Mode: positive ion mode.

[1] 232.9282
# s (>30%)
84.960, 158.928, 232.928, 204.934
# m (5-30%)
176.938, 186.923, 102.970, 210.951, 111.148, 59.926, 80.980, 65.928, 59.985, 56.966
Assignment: Likely inorganic or metal-containing ion. Estimated probability 0.80. RT 2.0 min.

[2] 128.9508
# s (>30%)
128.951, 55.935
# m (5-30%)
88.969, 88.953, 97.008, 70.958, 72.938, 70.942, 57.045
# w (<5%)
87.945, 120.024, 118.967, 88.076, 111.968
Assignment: Likely inorganic or metal-containing ion. Estimated probability 0.80. RT 2.0 min.

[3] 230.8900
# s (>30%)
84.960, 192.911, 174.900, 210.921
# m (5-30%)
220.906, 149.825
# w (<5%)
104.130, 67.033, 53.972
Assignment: Likely inorganic or metal-containing ion. Estimated probability 0.80. RT 2.0 min.

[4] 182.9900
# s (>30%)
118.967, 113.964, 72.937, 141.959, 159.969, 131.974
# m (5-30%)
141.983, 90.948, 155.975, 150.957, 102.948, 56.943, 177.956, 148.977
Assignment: Likely inorganic or metal-containing ion. Estimated probability 0.80. RT 2.1 min.

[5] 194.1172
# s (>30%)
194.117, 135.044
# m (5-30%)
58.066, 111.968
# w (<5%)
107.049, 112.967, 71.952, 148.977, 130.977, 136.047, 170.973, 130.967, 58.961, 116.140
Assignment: C11H16NO2+; most likely C11H16NO2 as [M]+. No structure assigned. Estimated probability 0.88. RT 2.1 min.
Candidates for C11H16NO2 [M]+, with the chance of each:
- (4-carboxyphenyl)methyl-trimethylazanium, C[N+](C)(C)Cc1ccc(C(=O)O)cc1: 0.57
- (3-carboxyphenyl)methyl-trimethylazanium, C[N+](C)(C)Cc1cccc(C(=O)O)c1: 0.06
- none of these: 0.37
Fragment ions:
- 194.117 precursor
- 135.044 C8H7O2+ (loss of C3H9N)
- 107.049 C7H7O+ (loss of C4H9NO)
- 58.066 C3H8N+

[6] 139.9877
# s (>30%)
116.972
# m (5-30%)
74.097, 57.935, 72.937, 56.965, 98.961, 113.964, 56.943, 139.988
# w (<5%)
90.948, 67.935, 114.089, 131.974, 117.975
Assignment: Likely inorganic or metal-containing ion. Estimated probability 0.80. RT 2.1 min.

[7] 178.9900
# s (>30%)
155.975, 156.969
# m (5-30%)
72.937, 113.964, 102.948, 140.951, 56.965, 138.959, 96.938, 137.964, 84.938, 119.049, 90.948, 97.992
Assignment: Likely inorganic or metal-containing ion. Estimated probability 0.80. RT 2.2 min.

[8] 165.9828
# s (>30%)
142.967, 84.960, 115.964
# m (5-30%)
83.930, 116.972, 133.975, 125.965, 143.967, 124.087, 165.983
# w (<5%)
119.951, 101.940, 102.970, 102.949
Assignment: Likely inorganic or metal-containing ion. Estimated probability 0.80. RT 2.2 min.

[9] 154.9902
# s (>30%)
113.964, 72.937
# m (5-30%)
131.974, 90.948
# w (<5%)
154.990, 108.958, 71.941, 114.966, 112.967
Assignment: Likely inorganic or metal-containing ion. Estimated probability 0.80. RT 2.2 min.

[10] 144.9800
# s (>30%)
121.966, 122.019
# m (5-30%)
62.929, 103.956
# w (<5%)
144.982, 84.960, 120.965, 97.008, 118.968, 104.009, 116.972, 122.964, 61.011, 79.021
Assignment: Likely inorganic or metal-containing ion. Estimated probability 0.80. RT 2.2 min.

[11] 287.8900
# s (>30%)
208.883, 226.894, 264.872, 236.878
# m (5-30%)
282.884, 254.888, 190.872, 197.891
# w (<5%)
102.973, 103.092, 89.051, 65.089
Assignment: Likely inorganic or metal-containing ion. Estimated probability 0.80. RT 2.2 min.

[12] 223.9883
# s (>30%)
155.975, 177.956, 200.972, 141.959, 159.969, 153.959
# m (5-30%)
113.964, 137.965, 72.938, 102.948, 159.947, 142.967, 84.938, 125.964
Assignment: Likely inorganic or metal-containing ion. Estimated probability 0.80. RT 2.2 min.

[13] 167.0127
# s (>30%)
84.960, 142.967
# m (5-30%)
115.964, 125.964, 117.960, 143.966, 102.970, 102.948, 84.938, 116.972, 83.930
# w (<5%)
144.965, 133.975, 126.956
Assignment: Likely inorganic or metal-containing ion. Estimated probability 0.80. RT 2.2 min.

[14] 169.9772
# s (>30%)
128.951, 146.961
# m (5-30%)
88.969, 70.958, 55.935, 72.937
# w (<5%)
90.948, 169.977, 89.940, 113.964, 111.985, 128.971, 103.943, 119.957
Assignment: Likely inorganic or metal-containing ion. Estimated probability 0.80. RT 2.2 min.

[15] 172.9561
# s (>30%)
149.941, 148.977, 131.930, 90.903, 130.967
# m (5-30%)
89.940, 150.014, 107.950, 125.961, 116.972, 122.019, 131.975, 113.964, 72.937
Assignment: Likely inorganic or metal-containing ion. Estimated probability 0.80. RT 2.2 min.

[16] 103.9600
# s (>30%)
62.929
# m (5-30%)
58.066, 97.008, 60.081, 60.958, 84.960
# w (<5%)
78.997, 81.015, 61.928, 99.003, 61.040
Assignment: Likely inorganic or metal-containing ion. Estimated probability 0.80. RT 2.3 min.

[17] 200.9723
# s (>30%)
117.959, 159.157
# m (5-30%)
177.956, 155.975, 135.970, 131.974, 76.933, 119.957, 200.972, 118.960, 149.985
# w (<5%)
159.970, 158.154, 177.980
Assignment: Likely inorganic or metal-containing ion. Estimated probability 0.80. RT 2.3 min.

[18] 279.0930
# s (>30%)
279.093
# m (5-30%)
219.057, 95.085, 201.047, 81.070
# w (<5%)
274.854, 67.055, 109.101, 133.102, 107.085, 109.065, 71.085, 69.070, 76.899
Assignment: Ion formula C18H16OP+; adduct and structure open. RT 2.3 min.

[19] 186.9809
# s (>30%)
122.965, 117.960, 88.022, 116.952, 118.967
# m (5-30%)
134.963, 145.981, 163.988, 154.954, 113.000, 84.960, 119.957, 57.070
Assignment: Likely inorganic or metal-containing ion. Estimated probability 0.80. RT 2.3 min.

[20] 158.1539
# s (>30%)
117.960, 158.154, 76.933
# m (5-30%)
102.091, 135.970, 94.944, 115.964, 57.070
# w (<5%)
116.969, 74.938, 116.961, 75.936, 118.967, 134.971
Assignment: Best ion formula, uncertain: C9H20NO+. Some main peaks are unassigned, so the spectrum may be mixed. RT 2.3 min.

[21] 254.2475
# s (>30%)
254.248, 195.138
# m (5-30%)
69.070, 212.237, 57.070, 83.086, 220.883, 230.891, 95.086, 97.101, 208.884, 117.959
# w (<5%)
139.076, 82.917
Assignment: Best ion formula, uncertain: C16H32NO+. Estimated probability 0.81. RT 2.3 min.
Fragment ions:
- 254.248 precursor
- 212.237 C14H30N+ (loss of C2H2O)
- 97.101 C7H13+
- 95.086 C7H11+
- 83.086 C6H11+
- 69.070 C5H9+
- 57.070 C4H9+

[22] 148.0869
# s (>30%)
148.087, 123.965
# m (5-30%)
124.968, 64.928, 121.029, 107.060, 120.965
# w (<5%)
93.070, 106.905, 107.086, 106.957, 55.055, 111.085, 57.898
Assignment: Best ion formula, uncertain: C8H10N3+. RT 2.4 min.

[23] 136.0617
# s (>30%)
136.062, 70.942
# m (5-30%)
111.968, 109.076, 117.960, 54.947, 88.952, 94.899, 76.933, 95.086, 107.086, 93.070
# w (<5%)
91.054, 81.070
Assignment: Likely inorganic or metal-containing ion. Estimated probability 0.80. RT 2.4 min.

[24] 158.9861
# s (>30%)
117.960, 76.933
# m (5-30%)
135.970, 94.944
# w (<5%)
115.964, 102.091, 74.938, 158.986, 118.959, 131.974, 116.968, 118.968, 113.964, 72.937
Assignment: Likely inorganic or metal-containing ion. Estimated probability 0.80. RT 2.4 min.

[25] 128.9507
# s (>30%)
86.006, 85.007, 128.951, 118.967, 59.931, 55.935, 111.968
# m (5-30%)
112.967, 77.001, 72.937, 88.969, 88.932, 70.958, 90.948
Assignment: Likely inorganic or metal-containing ion. Estimated probability 0.80. RT 2.5 min.

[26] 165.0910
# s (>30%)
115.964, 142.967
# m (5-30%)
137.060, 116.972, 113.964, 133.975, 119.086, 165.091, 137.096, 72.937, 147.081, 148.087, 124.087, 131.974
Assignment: C10H13O2+; most likely C10H12O2 as [M+H]+. No structure assigned. Some main peaks are unassigned, so the spectrum may be mixed. RT 2.5 min.

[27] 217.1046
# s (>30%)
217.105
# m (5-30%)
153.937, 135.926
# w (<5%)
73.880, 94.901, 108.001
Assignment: Likely inorganic or metal-containing ion. A better scan would help confirm this. Estimated probability 0.78. RT 2.5 min.

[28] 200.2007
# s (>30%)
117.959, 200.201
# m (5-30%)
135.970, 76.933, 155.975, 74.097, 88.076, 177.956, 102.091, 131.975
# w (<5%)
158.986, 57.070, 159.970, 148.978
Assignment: C12H26NO+; most likely C12H25NO as [M+H]+. No structure assigned. Some main peaks are unassigned, so the spectrum may be mixed. RT 2.5 min.

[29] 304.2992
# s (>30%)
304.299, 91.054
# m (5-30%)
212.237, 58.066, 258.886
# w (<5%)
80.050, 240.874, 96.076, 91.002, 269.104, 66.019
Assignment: Tentatively Benzododecinium, CCCCCCCCCCCC[N+](C)(C)Cc1ccccc1 or a related isomer (C21H38N, [M]+). Estimated probability 0.63. RT 2.5 min.
Candidates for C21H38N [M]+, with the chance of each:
- Benzododecinium, CCCCCCCCCCCC[N+](C)(C)Cc1ccccc1: 0.63
- none of these: 0.37
Fragment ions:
- 304.299 precursor
- 212.237 C14H30N+ (loss of C7H8)
- 91.054 C7H7+
- 80.050 C5H6N+
- 58.066 C3H8N+

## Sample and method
Instrument: Q Exactive
Run type: blank
Data set: ABX 3D Mouse Plates 22-28
Tags: 3DMouse
